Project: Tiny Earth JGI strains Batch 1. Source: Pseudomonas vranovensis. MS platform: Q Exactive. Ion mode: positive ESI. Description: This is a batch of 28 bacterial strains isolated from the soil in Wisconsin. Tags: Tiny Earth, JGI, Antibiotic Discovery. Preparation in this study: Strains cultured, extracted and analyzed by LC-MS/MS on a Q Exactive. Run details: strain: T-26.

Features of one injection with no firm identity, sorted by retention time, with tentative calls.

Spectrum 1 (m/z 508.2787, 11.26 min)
409.210: 109 C19H29N4O6+ (loss of C5H9NO)
381.215: 232 C18H29N4O5+
344.923: 16
310.140: 216 C14H20N3O5+
292.129: 148 C14H18N3O4+
268.202: 25
266.113: 75
235.970: 16
229.155: 17
197.129: 128 C10H17N2O2+
195.077: 24
169.134: 697 C9H17N2O+
136.127: 15
136.077: 18
133.865: 14
128.008: 16
127.132: 16
120.082: 16
116.071: 18
86.097: 33
84.045: 14
72.082: 184 C4H10N+
70.066: 1000 C4H8N+
55.055: 17
Annotation: Likely formula C24H37N5O7 ([M+H]+, ion C24H38N5O7+). Confidence 0.76.

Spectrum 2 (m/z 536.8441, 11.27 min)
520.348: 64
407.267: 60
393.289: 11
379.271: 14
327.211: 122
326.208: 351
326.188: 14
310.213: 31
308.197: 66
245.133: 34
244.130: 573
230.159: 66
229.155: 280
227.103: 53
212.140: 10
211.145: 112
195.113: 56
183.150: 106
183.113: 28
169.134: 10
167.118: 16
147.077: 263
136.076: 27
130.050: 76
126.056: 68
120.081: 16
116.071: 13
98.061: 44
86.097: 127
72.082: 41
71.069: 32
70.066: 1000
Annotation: Low-mass fragments fit 147.077 C5H11N2O3+, 130.050 C5H8NO3+, 126.056 C6H8NO2+, 86.097 C5H12N+.

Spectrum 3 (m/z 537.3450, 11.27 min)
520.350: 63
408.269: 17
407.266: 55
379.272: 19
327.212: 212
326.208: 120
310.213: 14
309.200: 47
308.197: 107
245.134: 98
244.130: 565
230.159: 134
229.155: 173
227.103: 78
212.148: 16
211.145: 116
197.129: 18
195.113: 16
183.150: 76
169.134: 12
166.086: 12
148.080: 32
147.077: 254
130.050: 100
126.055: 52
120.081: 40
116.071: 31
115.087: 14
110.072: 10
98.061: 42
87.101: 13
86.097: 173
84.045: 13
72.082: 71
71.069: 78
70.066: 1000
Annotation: Low-mass fragments fit 147.077 C5H11N2O3+, 130.050 C5H8NO3+, 126.055 C6H8NO2+, 86.097 C5H12N+.

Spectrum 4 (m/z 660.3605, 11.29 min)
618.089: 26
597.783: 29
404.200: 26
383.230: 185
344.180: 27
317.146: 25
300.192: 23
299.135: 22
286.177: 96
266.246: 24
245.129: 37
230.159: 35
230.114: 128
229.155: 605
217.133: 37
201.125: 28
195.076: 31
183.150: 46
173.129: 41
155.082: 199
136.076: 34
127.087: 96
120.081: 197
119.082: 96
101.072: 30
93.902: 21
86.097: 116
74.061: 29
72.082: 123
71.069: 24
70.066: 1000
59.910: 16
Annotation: Low-mass fragments fit 155.082 C7H11N2O2+, 127.087 C6H11N2O+, 120.081 C8H10N+, 119.082 C4H11N2O2+, 86.097 C5H12N+.

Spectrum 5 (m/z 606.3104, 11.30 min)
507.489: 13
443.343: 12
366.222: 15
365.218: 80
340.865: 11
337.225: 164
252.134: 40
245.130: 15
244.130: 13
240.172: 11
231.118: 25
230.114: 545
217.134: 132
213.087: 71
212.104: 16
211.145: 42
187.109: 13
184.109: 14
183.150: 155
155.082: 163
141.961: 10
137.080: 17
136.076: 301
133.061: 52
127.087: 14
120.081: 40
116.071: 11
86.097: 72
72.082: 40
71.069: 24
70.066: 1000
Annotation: Low-mass fragments fit 155.082 C7H11N2O2+, 136.076 C8H10NO+, 86.097 C5H12N+.

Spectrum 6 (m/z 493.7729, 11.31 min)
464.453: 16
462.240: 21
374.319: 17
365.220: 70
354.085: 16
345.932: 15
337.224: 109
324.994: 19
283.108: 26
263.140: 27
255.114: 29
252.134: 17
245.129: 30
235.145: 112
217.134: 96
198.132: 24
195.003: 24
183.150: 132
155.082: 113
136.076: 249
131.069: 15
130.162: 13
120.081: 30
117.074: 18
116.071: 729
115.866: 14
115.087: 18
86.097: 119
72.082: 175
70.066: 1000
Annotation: Low-mass fragments fit 155.082 C7H11N2O2+, 136.076 C8H10NO+, 116.071 C5H10NO2+.

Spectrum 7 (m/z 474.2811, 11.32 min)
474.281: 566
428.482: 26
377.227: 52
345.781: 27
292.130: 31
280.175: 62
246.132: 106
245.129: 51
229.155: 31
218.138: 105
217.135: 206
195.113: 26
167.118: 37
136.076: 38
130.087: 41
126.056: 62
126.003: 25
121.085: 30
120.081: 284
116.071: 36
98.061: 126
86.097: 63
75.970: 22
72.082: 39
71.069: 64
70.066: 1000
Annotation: Likely formula C25H36N4O5 ([M+H]+, ion C25H37N4O5+). The selected precursor is its M+1 isotope peak. Confidence 0.74.

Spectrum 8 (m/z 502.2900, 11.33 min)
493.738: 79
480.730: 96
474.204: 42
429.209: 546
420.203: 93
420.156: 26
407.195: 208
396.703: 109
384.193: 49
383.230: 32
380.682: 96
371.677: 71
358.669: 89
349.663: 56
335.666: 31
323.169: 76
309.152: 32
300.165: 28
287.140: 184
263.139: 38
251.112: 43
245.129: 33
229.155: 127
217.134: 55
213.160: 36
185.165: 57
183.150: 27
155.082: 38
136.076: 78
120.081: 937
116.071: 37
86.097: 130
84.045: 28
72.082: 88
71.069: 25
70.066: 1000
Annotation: Low-mass fragments fit 136.076 C8H10NO+, 120.081 C8H10N+, 86.097 C5H12N+.

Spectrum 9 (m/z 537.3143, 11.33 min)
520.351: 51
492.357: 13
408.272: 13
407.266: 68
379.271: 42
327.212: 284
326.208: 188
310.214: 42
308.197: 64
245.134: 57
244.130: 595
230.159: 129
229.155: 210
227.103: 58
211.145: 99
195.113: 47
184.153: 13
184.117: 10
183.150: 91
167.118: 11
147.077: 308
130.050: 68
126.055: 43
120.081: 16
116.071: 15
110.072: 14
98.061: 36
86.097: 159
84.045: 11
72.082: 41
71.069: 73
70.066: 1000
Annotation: Tentative composition C26H42N5O7+. The selected precursor is its M+1 isotope peak. Confidence 0.55.

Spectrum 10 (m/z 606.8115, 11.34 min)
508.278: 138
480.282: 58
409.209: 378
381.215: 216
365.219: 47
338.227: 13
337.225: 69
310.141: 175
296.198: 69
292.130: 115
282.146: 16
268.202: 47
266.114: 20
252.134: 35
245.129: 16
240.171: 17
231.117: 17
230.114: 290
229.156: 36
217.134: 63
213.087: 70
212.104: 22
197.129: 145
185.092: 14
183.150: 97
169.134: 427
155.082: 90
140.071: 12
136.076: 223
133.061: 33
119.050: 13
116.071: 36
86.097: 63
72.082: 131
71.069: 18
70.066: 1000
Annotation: Low-mass fragments fit 169.134 C9H17N2O+, 155.082 C7H11N2O2+, 136.076 C8H10NO+, 86.097 C5H12N+.

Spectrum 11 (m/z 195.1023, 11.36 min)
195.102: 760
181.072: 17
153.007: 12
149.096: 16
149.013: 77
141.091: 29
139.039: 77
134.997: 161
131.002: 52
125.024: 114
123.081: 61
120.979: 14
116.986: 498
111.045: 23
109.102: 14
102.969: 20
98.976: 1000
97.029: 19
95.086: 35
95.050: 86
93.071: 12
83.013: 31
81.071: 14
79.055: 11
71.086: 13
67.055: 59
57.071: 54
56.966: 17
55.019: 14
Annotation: Reads as calcium adduct ion (CaC5H19N2O3+). Confidence 0.60.

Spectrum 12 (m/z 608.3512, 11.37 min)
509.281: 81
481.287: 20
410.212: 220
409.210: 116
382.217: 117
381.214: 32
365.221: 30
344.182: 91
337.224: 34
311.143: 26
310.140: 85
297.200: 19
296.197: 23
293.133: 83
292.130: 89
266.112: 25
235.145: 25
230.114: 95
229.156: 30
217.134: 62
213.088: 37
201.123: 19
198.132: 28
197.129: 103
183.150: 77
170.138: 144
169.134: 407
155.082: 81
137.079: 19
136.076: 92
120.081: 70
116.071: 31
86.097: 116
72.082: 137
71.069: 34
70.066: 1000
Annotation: Low-mass fragments fit 169.134 C9H17N2O+, 155.082 C7H11N2O2+, 136.076 C8H10NO+, 120.081 C8H10N+, 86.097 C5H12N+.

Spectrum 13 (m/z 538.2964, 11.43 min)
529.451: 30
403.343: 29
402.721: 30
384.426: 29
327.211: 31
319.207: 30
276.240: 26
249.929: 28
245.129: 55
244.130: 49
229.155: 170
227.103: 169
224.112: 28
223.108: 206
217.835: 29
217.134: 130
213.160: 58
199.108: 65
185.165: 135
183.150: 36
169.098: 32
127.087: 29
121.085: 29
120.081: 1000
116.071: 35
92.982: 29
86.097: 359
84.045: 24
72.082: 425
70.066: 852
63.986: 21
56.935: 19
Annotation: Low-mass fragments fit 120.081 C8H10N+, 86.097 C5H12N+.

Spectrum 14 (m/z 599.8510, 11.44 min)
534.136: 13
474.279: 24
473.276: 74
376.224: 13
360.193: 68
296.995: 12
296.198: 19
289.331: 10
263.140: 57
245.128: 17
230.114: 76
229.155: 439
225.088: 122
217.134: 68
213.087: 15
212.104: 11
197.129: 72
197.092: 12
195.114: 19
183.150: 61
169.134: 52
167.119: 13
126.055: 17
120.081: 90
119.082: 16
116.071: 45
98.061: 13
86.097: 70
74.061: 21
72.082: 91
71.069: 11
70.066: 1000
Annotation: Low-mass fragments fit 169.134 C9H17N2O+, 120.081 C8H10N+, 86.097 C5H12N+.

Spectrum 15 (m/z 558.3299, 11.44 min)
519.973: 16
445.207: 20
405.929: 13
365.219: 17
360.193: 749 C19H26N3O4+
344.183: 104 C15H26N3O6+
280.166: 14
263.140: 434 C14H19N2O3+
245.129: 19
233.129: 16
229.155: 57 C11H21N2O3+
213.087: 68 C9H13N2O4+
199.144: 19
195.113: 29
183.150: 58 C10H19N2O+
171.150: 23
167.118: 18
163.919: 13
155.082: 31
138.051: 13
136.076: 28
132.102: 26
129.961: 14
126.056: 70 C6H8NO2+
120.081: 61 C8H10N+
116.071: 25
116.034: 13
104.053: 15
98.061: 67 C5H8NO+
90.972: 14
86.097: 169 C5H12N+
85.020: 12
72.082: 100 C4H10N+
70.066: 1000 C4H8N+
67.979: 13
55.923: 12
Annotation: [M+H]+ of C29H43N5O6; a weak lead is CC(C)C(N)C(=O)NC(C(=O)N1CCCC1C(=O)N1CCCC1C(=O)NC(Cc1ccccc1)C(=O)O)C(C)C or something close to it. Likely class: Polypeptides. Confidence 0.52.
Ranked candidates for C29H43N5O6 [M+H]+: CC(C)C(N)C(=O)NC(C(=O)N1CCCC1C(=O)N1CCCC1C(=O)NC(Cc1ccccc1)C(=O)O)C(C)C: 44%; other: 56%
